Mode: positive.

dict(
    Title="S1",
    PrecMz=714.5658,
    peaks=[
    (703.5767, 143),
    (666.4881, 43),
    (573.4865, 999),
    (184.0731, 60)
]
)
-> Ranked ion formulas (unconfirmed): C44H76NO6+ (score 0.16, explains 63%). Retention time: 5.8 min.

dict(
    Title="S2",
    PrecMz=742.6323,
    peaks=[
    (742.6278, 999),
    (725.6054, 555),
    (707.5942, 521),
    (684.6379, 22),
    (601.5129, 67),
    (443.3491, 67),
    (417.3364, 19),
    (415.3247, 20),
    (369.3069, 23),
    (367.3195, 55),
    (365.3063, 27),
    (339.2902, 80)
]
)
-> Mass differences fit NH3 to 725.6054, H2O + NH3 to 707.5942. Retention time: 8.6 min.

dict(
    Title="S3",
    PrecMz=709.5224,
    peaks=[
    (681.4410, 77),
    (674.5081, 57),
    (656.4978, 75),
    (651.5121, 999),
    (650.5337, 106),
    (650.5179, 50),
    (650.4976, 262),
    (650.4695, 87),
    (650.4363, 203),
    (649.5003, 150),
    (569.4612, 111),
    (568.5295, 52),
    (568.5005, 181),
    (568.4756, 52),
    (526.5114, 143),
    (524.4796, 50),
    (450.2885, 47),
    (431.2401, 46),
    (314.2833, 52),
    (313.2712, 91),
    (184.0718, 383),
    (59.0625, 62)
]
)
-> Ion formula probably C38H75N2NaO6P+. Another ion of the same compound would help confirm this. Retention time: 5.3 min.
Assigned peaks: 568.4756 = C37H62NO3+; 649.5003 = C36H71N2NaO4P+; 651.5121 = C37H73NaO5P+

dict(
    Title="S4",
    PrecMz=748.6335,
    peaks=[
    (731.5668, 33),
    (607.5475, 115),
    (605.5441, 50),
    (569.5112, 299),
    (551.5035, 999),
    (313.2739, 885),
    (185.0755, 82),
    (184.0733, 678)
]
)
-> Ranked ion formulas (unconfirmed): C41H87N3O6P+ (score 0.12, explains 96%). Retention time: 7.1 min.

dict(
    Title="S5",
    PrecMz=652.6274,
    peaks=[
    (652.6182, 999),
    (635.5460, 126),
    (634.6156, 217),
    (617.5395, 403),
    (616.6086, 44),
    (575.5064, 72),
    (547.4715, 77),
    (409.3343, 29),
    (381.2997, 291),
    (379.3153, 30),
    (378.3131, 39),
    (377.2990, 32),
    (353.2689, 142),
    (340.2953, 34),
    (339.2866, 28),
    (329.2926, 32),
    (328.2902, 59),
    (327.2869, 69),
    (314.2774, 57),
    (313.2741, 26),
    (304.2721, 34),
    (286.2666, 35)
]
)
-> Mass differences fit H2O to 634.6156, 2 H2O to 616.6086. Retention time: 8.0 min.

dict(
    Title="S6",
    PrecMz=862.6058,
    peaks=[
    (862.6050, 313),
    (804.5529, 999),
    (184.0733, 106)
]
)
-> Ion formula probably C46H86NO13+. What was isolated is the M+2 isotope of that ion. Retention time: 5.6 min.

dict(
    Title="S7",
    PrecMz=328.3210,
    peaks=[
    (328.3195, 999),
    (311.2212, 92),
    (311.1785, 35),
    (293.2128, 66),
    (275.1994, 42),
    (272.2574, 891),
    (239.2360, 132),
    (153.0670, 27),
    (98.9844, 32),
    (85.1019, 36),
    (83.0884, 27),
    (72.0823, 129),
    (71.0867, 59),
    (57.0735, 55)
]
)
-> The ion is C20H42NO2+. This scan alone may not settle the call. Retention time: 5.2 min.
Assigned peaks: 71.0867 = C5H11+; 85.1019 = C6H13+; 239.2360 = C16H31O+; 272.2574 = C16H34NO2+; 328.3195 = C20H42NO2+ (precursor)

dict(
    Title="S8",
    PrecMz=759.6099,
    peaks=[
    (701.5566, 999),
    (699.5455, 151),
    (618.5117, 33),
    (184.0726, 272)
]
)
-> Ranked ion formulas (unconfirmed): C42H83N2O9+ (score 0.20, explains 84%). Retention time: 5.3 min.

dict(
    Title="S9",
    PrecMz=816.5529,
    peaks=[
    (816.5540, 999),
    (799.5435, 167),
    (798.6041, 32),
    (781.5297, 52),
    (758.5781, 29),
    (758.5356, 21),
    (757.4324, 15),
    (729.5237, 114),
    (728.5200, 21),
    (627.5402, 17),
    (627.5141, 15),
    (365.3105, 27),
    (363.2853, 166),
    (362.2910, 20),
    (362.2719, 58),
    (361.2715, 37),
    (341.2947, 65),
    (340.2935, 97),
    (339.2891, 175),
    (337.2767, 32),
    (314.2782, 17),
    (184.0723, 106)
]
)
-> Ion formula probably C47H79NO8P+. Likely class: Glycerophospholipids. Retention time: 5.4 min.
Assigned peaks: 184.0723 = C5H15NO4P+; 337.2767 = C24H35N+•; 339.2891 = C21H39O3+; 361.2715 = C23H37O3+; 362.2910 = C19H40NO5+; 729.5237 = C44H74O6P+; 816.5540 = C47H79NO8P+ (precursor)

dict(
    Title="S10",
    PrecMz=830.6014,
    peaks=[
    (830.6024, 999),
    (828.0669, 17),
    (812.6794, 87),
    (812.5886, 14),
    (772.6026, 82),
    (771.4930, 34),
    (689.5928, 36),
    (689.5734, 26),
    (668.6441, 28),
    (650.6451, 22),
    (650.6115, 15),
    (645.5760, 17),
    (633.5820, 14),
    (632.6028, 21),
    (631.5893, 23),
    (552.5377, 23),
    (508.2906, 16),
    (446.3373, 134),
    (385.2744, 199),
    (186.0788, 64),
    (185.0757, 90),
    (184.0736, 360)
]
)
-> Ion formula probably C49H85NO7P+. Likely class: Glycerophospholipids. Retention time: 7.8 min.
Assigned peaks: 184.0736 = C5H15NO4P+; 385.2744 = C25H37O3+; 446.3373 = C24H49NO4P+; 552.5377 = C35H70NO3+; 772.6026 = C47H83NO5P+; 830.6024 = C49H85NO7P+ (precursor)

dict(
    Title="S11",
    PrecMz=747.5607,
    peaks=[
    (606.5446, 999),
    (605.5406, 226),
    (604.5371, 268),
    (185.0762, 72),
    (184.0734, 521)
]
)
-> Mass differences fit C2H8NO4P to 606.5446. Ranked ion formulas (unconfirmed): C40H80N2O8P+ (score 0.09, explains 100%). Retention time: 7.0 min.

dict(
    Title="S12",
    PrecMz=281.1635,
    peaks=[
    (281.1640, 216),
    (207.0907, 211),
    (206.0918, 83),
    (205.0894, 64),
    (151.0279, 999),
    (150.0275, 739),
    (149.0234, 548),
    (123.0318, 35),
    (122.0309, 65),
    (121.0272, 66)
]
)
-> Ion formula probably C16H23O4+. What was isolated is the M+2 isotope of that ion. Retention time: 7.9 min.

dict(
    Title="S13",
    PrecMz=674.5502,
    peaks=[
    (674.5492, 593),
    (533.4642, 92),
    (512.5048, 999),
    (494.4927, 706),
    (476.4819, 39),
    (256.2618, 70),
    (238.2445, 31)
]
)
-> Ranked ion formulas (unconfirmed): C38H77NO6P+ (score 0.44, explains 77%). Retention time: 5.7 min.

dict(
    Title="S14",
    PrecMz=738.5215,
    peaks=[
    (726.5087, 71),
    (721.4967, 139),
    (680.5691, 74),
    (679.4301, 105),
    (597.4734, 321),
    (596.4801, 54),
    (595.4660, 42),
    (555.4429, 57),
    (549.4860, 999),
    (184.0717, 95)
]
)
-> C38H77NO10P+; most likely C38H73O10P as [M+NH4]+. No structure assigned. This scan alone may not settle the call. Retention time: 5.4 min.
Assigned peaks: 549.4860 = C35H65O4+; 555.4429 = C36H59O4+; 596.4801 = C35H67NO4P+; 597.4734 = C35H65O7+; 721.4967 = C38H74O10P+

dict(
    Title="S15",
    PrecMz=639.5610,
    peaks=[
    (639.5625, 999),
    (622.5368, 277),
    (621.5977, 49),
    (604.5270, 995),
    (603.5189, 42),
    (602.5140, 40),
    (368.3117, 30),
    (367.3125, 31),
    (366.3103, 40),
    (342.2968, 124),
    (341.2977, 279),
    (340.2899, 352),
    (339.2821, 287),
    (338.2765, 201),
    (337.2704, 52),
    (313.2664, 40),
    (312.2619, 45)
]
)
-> Mass differences fit NH3 to 622.5368, H2O + NH3 to 604.5270. Retention time: 7.7 min.

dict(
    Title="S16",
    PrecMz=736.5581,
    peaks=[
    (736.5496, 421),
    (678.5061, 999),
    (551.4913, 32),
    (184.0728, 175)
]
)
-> Ion formula probably C44H71N7NaO+. This scan alone may not settle the call. Retention time: 5.2 min.
Assigned peaks: 184.0728 = C10H11NNaO+; 678.5061 = C42H65N5NaO+

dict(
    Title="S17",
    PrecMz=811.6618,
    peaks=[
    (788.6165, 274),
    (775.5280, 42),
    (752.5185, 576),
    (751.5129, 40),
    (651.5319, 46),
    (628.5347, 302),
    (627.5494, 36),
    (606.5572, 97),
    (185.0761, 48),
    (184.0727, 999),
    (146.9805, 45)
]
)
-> C47H92N2O6P+; most likely C47H91N2O6P as [M+H]+. No structure assigned. Retention time: 7.2 min.

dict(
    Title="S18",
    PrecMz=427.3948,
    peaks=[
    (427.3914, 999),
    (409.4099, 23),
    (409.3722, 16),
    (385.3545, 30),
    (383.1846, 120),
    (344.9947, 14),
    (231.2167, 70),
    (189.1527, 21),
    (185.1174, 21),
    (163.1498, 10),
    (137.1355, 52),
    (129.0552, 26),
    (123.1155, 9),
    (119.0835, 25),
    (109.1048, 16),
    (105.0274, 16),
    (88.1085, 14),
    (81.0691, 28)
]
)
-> Ion formula probably C30H51O+. Retention time: 5.2 min.

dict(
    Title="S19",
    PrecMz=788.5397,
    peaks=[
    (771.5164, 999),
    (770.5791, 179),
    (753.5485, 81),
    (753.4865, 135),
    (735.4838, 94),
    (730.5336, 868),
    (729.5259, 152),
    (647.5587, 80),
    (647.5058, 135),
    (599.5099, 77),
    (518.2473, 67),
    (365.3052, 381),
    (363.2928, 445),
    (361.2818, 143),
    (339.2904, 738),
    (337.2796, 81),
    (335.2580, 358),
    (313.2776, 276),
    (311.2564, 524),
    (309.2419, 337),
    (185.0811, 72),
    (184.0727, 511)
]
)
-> Ion formula probably C42H79NO10P+. Retention time: 5.1 min.
Assigned peaks: 184.0727 = C5H15NO4P+; 185.0811 = C9H13O4+; 309.2419 = C19H33O3+; 311.2564 = C19H35O3+; 313.2776 = C22H35N+•; 335.2580 = C21H35O3+; 339.2904 = C21H39O3+; 363.2928 = C26H37N+•; 365.3052 = C23H41O3+; 647.5587 = C41H75O5+; 729.5259 = C40H76NO8P+•; 730.5336 = C40H77NO8P+; 771.5164 = C42H76O10P+

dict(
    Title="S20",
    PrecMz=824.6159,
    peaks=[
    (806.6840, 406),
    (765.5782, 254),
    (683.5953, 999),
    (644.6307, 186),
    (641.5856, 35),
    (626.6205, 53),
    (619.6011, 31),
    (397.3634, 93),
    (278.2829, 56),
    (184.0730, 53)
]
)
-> Ion formula probably C47H87NO8P+. Retention time: 8.1 min.
Assigned peaks: 184.0730 = C5H15NO4P+; 278.2829 = C19H36N+; 644.6307 = C43H82NO2+; 683.5953 = C45H79O4+; 765.5782 = C45H82O7P+

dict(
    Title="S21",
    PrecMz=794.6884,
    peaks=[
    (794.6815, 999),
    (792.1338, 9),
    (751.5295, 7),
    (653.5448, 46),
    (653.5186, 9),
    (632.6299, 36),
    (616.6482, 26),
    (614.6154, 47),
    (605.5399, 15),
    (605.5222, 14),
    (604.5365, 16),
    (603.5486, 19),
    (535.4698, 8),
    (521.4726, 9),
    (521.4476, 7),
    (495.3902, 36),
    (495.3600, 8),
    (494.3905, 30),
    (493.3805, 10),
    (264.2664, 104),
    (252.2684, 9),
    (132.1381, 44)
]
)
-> Ion formula probably C48H92NO7+. This scan alone may not settle the call. Retention time: 8.4 min.

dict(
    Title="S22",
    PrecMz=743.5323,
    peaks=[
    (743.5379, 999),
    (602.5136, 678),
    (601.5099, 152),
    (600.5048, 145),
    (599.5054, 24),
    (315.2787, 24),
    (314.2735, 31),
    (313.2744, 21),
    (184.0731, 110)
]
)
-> Mass differences fit C2H8NO4P to 602.5136. Ranked ion formulas (unconfirmed): C40H76N2O8P+ (score 0.09, explains 100%). Retention time: 6.4 min.

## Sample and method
Species: Homo sapiens
Study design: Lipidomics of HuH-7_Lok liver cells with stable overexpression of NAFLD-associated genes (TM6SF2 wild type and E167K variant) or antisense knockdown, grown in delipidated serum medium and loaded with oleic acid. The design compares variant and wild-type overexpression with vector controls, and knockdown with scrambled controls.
Material: cells
Medium: delipidated serum DMEM
Strain: HuH-7_Lok
Time: 24 hours
Method: positive mode QTOF
Treatment: BSA-oleic acid
Dose: 200 uM
Genotype: mock
Project: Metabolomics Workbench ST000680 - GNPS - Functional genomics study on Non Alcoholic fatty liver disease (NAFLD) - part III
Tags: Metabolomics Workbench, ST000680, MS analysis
